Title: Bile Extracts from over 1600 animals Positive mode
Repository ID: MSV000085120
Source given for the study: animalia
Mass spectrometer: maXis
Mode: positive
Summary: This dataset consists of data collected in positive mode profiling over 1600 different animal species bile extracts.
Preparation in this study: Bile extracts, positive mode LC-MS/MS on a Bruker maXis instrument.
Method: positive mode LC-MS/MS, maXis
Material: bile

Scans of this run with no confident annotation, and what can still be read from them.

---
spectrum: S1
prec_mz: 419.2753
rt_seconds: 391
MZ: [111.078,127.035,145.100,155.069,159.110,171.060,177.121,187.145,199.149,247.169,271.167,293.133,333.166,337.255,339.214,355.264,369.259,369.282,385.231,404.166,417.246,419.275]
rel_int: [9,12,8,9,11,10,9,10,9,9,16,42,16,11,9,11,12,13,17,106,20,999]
Tentative composition C25H39O5+. A better scan would help confirm this.

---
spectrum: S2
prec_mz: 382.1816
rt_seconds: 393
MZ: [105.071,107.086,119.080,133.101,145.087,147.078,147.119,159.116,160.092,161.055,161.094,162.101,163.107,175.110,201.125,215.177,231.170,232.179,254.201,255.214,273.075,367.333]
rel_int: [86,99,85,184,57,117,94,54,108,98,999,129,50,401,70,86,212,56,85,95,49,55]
Fragments with one fitting formula: 159.116 C12H15+, 133.101 C10H13+, 107.086 C8H11+.

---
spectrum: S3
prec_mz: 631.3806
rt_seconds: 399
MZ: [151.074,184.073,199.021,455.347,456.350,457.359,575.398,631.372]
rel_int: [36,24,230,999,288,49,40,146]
Ion C34H56NaO9+, likely [M+Na]+ of C34H56O9; structure open. Estimated probability 0.83.
Peaks:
631.372 C34H56NaO9+ (precursor)
457.359 C28H50NaO3+
455.347 C28H48NaO3+
199.021 C6H8NaO6+

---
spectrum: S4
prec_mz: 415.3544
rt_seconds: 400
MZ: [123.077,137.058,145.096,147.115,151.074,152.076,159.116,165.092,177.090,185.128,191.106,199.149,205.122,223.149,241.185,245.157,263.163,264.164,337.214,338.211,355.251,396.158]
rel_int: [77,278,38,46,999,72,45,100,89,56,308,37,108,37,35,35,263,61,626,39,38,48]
Tentative composition C28H47O2+. Likely class: Prenol lipids. A better scan would help confirm this. Estimated probability 0.86.
Chance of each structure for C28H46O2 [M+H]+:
CC(C)=CCCC(C)CCCC(C)CCCC1(C)CCc2cc(O)c(C)c(C)c2O1, p=0.23
CC(C)=CCCC(C)CCCC(C)CCCC1(C)CCc2c(C)c(O)cc(C)c2O1, p=0.11
none of these, p=0.66
Peaks:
205.122 C13H17O2+
191.106 C12H15O2+
177.090 C11H13O2+
165.092 C10H13O2+
159.116 C12H15+
151.074 C9H11O2+
147.115 C11H15+
137.058 C8H9O2+

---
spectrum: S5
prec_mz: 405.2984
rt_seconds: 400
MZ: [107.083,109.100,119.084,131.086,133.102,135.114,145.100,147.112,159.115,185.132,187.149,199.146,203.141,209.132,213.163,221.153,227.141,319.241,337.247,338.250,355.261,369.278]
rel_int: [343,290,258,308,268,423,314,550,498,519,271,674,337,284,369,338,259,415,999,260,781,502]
Ion C25H41O4+, likely [M+H]+ of C25H40O4; structure open. Likely class: Steroids and steroid derivatives. Estimated probability 0.73.
Chance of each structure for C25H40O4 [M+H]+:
COC(=O)CCC(C)C1CCC2C3C(=O)CC4CC(O)CCC4(C)C3CCC12C, p=0.24
COC(=O)CCCC(C)C1CCC2C3C(=O)CC4CC(O)CCC4C3CCC12C, p=0.04
none of these, p=0.72
Peaks:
369.278 C25H37O2+ (loss of 2 H2O)
355.261 C24H35O2+ (loss of CH6O2)
319.241 C24H31+ (loss of CH10O4)
221.153 C14H21O2+
213.163 C16H21+
209.132 C16H17+
203.141 C14H19O+
199.146 C15H19+
185.132 C14H17+
159.115 C12H15+
145.100 C11H13+
133.102 C10H13+
131.086 C10H11+
119.084 C9H11+
109.100 C8H13+

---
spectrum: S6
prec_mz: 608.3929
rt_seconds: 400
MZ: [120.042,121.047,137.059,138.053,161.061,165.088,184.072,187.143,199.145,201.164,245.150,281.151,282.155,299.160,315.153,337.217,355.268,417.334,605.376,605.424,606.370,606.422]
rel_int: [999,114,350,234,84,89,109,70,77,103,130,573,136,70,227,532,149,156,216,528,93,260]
Ion C30H59NO9P+, likely [M+H]+ of C30H58NO9P; structure open. Likely class: Glycerophospholipids. A better scan would help confirm this. Estimated probability 0.71.
Peaks:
417.334 C27H45O3+
315.153 C12H28O7P+
245.150 C16H21O2+
201.164 C15H21+
184.072 C5H15NO4P+
138.053 C7H8NO2+
137.059 C8H9O2+
120.042 C7H6NO+

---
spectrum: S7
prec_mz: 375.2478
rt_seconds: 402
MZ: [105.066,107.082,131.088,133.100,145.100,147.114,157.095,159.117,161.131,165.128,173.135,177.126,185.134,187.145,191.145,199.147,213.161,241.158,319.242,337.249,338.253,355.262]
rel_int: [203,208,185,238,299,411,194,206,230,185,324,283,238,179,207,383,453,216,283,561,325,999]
Fragments with one fitting formula: 165.128 C11H17O+, 159.117 C12H15+.

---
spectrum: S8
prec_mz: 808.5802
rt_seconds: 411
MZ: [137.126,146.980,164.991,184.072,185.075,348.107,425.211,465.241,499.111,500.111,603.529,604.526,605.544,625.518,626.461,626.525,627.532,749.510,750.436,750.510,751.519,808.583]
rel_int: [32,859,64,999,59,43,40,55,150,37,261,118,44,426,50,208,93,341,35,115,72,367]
Probably PC 38:5, C46H82NO8P, as [M+H]+. A better scan would help confirm this. Estimated probability 0.71.
Peaks:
808.583 C46H83NO8P+ (precursor)
751.519 C43H76O8P+ (loss of C3H7N)
750.510 C42H73NO8P+ (loss of C4H10)
749.510 C43H74O8P+ (loss of C3H9N)
627.532 C41H71O4+
604.526 C38H70NO4+
184.072 C5H15NO4P+

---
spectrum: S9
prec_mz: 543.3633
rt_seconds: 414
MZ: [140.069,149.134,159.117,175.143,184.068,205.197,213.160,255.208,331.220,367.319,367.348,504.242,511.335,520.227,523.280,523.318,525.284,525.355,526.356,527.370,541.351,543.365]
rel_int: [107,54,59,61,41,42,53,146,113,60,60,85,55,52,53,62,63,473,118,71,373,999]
Tentative composition C31H52NaO6+.

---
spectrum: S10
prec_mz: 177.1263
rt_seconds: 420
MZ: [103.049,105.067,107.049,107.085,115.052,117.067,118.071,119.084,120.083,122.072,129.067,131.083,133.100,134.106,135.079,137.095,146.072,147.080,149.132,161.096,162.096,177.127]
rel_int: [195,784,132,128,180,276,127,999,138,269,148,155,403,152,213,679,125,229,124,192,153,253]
Losses from the precursor: CO to 149.132, C3H6 to 135.079.

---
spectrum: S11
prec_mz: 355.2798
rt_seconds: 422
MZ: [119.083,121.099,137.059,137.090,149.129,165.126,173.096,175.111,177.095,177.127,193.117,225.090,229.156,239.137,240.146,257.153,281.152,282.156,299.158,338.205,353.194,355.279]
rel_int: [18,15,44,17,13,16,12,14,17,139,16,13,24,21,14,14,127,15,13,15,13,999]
Tentative composition C21H39O4+. A better scan would help confirm this.

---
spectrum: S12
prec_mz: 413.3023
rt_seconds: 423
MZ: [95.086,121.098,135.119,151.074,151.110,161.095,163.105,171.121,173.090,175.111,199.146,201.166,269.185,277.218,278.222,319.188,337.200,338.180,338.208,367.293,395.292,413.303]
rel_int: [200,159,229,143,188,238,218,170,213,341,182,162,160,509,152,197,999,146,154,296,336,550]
Tentative composition C27H41O3+. A better scan would help confirm this.

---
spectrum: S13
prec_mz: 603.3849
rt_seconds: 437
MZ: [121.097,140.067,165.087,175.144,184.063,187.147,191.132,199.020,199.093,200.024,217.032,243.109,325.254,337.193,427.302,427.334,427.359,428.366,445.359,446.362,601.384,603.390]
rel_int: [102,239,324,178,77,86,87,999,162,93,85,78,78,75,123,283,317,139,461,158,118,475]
Tentative composition C33H56NaO8+. Estimated probability 0.52.
Peaks:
603.390 C33H56NaO8+ (precursor)
445.359 C27H50NaO3+
325.254 C23H33O+
199.093 C8H16NaO4+
199.020 C6H8NaO6+
187.147 C14H19+
165.087 C8H14NaO2+

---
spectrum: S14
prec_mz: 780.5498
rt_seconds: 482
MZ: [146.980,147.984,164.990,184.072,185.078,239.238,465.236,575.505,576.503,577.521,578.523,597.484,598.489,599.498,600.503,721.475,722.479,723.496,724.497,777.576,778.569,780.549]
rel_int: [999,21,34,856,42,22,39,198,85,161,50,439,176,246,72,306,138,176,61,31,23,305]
A weak lead: PC 34:2, C42H80NO8P, [M+Na]+. Estimated probability 0.60.
Peaks:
780.549 C42H80NNaO8P+ (precursor)
723.496 C39H73NaO8P+ (loss of C3H7N)
721.475 C39H71NaO8P+ (loss of C3H9N)
577.521 C37H69O4+
575.505 C37H67O4+
146.980 C2H5NaO4P+

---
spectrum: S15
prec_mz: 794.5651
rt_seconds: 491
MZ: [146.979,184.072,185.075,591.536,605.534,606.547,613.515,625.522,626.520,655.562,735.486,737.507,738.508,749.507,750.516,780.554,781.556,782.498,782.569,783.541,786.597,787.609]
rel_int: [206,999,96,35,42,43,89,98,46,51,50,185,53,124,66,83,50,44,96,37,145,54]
Ion C45H81NO8P+, likely [M+H]+ of C45H80NO8P; structure open. Estimated probability 0.76.
Peaks:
780.554 C44H79NO8P+ (loss of CH2)
749.507 C43H74O8P+ (loss of C2H7N)
737.507 C42H74O8P+ (loss of C3H7N)
735.486 C42H72O8P+ (loss of C3H9N)
655.562 C43H75O4+
626.520 C37H73NO4P+
613.515 C40H69O4+
184.072 C5H15NO4P+

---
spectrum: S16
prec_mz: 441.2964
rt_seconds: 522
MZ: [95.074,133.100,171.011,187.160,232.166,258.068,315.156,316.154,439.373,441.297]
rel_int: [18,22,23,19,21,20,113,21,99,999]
Tentative composition C26H42NaO4+.

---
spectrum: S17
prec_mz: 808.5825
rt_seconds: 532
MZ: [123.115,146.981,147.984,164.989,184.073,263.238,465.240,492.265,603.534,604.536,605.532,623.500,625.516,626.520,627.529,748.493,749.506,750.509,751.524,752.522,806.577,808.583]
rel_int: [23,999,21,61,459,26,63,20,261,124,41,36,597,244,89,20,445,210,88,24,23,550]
Tentative composition C46H83NO8P+. Likely class: Glycerophospholipids. A better scan would help confirm this. Estimated probability 0.83.
Peaks:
751.524 C43H76O8P+ (loss of C3H7N)
749.506 C43H74O8P+ (loss of C3H9N)
603.534 C39H71O4+
465.240 C25H38O6P+
184.073 C5H15NO4P+

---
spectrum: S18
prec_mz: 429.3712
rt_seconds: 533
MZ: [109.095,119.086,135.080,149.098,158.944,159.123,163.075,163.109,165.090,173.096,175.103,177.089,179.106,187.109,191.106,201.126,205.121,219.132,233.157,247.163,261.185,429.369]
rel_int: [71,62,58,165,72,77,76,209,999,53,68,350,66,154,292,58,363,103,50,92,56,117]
Composition C29H49O2+; not identified further. A better scan would help confirm this. Estimated probability 0.96.
Peaks:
429.369 C29H49O2+ (precursor)
261.185 C17H25O2+
205.121 C13H17O2+
201.126 C14H17O+
191.106 C12H15O2+
187.109 C13H15O+
179.106 C11H15O2+
177.089 C11H13O2+
173.096 C12H13O+
165.090 C10H13O2+
163.109 C11H15O+
163.075 C10H11O2+
135.080 C9H11O+
119.086 C9H11+

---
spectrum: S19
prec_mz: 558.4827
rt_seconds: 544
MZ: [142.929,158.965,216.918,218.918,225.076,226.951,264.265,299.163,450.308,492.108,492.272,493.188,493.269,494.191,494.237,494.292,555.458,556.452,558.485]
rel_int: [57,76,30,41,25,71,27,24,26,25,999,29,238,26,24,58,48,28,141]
Tentative composition C36H64NO3+. A better scan would help confirm this. Some main peaks are unassigned, so the spectrum may be mixed.

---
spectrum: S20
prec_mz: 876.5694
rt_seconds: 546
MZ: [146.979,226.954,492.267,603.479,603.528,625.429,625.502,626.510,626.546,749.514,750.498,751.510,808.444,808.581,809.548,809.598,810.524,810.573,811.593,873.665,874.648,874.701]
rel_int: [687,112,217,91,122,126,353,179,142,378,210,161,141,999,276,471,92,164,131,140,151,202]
Tentative composition C47H84NNaO10P+. This ion alone may not settle the call. Estimated probability 0.50.
Peaks:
226.954 C2H5NaO9P+

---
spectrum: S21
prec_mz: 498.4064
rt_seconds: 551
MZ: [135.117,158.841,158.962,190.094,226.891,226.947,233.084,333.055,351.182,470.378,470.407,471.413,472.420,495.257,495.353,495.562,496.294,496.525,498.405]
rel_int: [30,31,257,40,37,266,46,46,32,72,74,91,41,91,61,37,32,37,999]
Tentative composition C31H57KNO+. This ion alone may not settle the call.

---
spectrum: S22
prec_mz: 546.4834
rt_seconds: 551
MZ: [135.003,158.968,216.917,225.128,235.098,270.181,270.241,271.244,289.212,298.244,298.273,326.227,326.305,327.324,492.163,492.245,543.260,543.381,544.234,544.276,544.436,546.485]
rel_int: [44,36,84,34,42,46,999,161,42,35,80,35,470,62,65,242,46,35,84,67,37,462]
Probably Cer 35:4;O2, C35H63NO3, as [M+H]+. A better scan would help confirm this. Estimated probability 0.71.
Peaks:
546.485 C35H64NO3+ (precursor)
327.324 C21H43O2+
326.305 C20H40NO2+
298.273 C18H36NO2+
289.212 C19H29O2+
270.241 C16H32NO2+
